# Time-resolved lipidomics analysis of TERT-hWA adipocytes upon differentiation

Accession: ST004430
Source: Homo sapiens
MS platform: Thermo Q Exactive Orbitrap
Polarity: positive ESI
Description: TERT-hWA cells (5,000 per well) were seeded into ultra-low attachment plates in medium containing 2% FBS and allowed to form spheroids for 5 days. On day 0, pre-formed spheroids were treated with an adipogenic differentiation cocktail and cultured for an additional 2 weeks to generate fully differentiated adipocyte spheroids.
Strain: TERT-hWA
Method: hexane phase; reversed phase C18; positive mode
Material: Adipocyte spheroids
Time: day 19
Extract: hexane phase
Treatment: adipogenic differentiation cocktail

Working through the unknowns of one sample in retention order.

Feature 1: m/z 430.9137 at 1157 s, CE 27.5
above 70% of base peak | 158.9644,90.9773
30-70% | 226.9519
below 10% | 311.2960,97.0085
Probably not a sample metabolite as such: salt cluster ion, C6H6O12Na7+.

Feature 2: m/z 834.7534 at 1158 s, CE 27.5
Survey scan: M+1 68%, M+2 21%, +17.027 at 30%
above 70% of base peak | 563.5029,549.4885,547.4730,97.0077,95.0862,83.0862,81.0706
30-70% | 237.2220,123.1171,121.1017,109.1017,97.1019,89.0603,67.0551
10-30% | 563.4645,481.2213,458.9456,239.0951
Best ion formula, uncertain: C52H100NO6+.
Peak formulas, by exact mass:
- 67.0551 = C5H7+
- 81.0706 = C6H9+
- 83.0862 = C6H11+
- 95.0862 = C7H11+
- 97.1019 = C7H13+
- 109.1017 = C8H13+
- 121.1017 = C9H13+
- 123.1171 = C9H15+
- 237.2220 = C16H29O+
- 547.4730 = C35H63O4+
- 549.4885 = C35H65O4+

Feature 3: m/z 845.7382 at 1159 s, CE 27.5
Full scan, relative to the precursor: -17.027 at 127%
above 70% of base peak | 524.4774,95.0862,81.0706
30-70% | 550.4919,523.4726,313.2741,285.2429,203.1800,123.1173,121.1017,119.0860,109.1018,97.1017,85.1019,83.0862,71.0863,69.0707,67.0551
By mass alone: 123.1173 C9H15+, 121.1017 C9H13+, 119.0860 C9H11+, 109.1018 C8H13+, 97.1017 C7H13+, 95.0862 C7H11+, 85.1019 C6H13+, 83.0862 C6H11+, 81.0706 C6H9+, 71.0863 C5H11+, 69.0707 C5H9+, 67.0551 C5H7+.

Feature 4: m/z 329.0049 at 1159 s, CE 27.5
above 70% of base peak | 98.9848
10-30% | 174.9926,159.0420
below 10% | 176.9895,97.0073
Best ion formula, uncertain: C9H19Cl3O4P+. The selected precursor is its M+2 isotope peak.

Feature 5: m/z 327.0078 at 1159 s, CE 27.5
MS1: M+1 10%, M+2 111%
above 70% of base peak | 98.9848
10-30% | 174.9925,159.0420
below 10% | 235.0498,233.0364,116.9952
Best ion formula, uncertain: C9H19Cl3O4P+.

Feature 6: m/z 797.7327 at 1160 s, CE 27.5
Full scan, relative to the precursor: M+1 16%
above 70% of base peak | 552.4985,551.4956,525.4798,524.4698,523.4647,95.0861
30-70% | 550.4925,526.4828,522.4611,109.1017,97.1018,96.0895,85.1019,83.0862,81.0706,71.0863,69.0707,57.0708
Best ion formula, uncertain: C48H97N2O6+. Another ion of the same compound would help confirm this.

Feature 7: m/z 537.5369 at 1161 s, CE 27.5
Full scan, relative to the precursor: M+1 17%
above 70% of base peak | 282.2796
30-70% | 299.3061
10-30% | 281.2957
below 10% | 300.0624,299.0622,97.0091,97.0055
Likely N-[2-(hexadecanoylamino)ethyl]hexadecanamide, CCCCCCCCCCCCCCCC(=O)NCCNC(=O)CCCCCCCCCCCCCCC or a close isomer (C34H68N2O2, [M+H]+).
Structure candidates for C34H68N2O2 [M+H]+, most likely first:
- N-[2-(hexadecanoylamino)ethyl]hexadecanamide, CCCCCCCCCCCCCCCC(=O)NCCNC(=O)CCCCCCCCCCCCCCC: 0.72
- 2-hexyl-N-[2-(2-hexyldecanoylamino)ethyl]decanamide, CCCCCCCCC(CCCCCC)C(=O)NCCNC(=O)C(CCCCCC)CCCCCCCC: 0.04
- something else: 0.24
Peak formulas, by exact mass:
- 281.2957 = C18H37N2+
- 282.2796 = C18H36NO+
- 299.3061 = C18H39N2O+

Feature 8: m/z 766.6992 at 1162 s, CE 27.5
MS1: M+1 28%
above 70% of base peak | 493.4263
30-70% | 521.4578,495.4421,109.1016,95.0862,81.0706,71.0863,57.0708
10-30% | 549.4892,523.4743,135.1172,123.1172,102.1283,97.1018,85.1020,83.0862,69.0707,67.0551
By mass alone: 135.1172 C10H15+, 123.1172 C9H15+, 109.1016 C8H13+, 102.1283 C6H16N+, 97.1018 C7H13+, 95.0862 C7H11+, 85.1020 C6H13+, 83.0862 C6H11+, 81.0706 C6H9+, 71.0863 C5H11+, 69.0707 C5H9+.

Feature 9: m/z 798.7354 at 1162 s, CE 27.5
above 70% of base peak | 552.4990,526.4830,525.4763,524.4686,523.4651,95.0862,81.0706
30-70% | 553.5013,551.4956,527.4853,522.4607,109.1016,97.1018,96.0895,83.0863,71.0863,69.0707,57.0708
By mass alone: 109.1016 C8H13+, 97.1018 C7H13+, 95.0862 C7H11+, 83.0863 C6H11+, 81.0706 C6H9+, 71.0863 C5H11+, 69.0707 C5H9+.

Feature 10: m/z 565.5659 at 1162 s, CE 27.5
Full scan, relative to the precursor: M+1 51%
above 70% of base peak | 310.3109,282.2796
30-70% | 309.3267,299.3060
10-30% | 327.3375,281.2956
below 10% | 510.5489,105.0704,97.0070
Likely N-[2-(hexadecanoylamino)ethyl]octadecanamide, CCCCCCCCCCCCCCCCCC(=O)NCCNC(=O)CCCCCCCCCCCCCCC or a close isomer (C36H72N2O2, [M+H]+).
Structure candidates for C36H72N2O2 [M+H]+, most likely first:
- N-[2-(hexadecanoylamino)ethyl]octadecanamide, CCCCCCCCCCCCCCCCCC(=O)NCCNC(=O)CCCCCCCCCCCCCCC: 0.73
- something else: 0.27
Peak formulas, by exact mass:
- 281.2956 = C18H37N2+
- 282.2796 = C18H36NO+
- 299.3060 = C18H39N2O+
- 309.3267 = C20H41N2+
- 310.3109 = C20H40NO+
- 327.3375 = C20H43N2O+

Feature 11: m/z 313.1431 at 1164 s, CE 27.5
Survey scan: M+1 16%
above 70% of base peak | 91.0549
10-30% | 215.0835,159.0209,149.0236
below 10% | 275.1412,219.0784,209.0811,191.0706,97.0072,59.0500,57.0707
Likely Benzyl butyl phthalate, CCCCOC(=O)c1ccccc1C(=O)OCc1ccccc1 or a close isomer (C19H20O4, [M+H]+).
Structure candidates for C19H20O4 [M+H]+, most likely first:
- Benzyl butyl phthalate, CCCCOC(=O)c1ccccc1C(=O)OCc1ccccc1: 0.83
- something else: 0.17
Peak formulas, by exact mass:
- 57.0707 = C4H9+
- 91.0549 = C7H7+
- 149.0236 = C8H5O3+
- 209.0811 = C11H13O4+

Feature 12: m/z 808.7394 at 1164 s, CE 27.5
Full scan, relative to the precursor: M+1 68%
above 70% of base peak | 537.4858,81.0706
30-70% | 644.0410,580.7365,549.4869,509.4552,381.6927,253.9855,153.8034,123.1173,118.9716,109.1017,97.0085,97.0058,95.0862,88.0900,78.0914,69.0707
Best ion formula, uncertain: C50H98NO6+.

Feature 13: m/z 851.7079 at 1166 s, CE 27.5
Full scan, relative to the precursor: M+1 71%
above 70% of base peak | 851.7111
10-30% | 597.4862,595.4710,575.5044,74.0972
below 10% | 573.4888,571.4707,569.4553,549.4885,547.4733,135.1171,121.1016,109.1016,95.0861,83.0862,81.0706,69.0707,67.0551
Best ion formula, uncertain: C53H96NaO6+.
Peak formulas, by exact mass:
- 67.0551 = C5H7+
- 69.0707 = C5H9+
- 81.0706 = C6H9+
- 83.0862 = C6H11+
- 95.0861 = C7H11+
- 109.1016 = C8H13+
- 121.1016 = C9H13+
- 135.1171 = C10H15+
- 569.4553 = C35H62NaO4+
- 571.4707 = C35H64NaO4+
- 595.4710 = C37H64NaO4+
- 597.4862 = C37H66NaO4+
- 851.7111 = C53H96NaO6+ precursor

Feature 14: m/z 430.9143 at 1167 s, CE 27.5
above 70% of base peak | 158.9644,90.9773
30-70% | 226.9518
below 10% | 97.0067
Probably not a sample metabolite as such: salt cluster ion, C6H6O12Na7+.

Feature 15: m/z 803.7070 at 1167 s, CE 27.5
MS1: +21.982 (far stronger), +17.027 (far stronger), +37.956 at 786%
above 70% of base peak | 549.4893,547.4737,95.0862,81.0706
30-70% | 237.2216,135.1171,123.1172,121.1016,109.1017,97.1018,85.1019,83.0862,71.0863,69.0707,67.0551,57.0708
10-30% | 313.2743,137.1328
By mass alone: 137.1328 C10H17+, 135.1171 C10H15+, 123.1172 C9H15+, 121.1016 C9H13+, 109.1017 C8H13+, 97.1018 C7H13+, 95.0862 C7H11+, 85.1019 C6H13+, 83.0862 C6H11+, 81.0706 C6H9+, 71.0863 C5H11+, 69.0707 C5H9+, 67.0551 C5H7+.
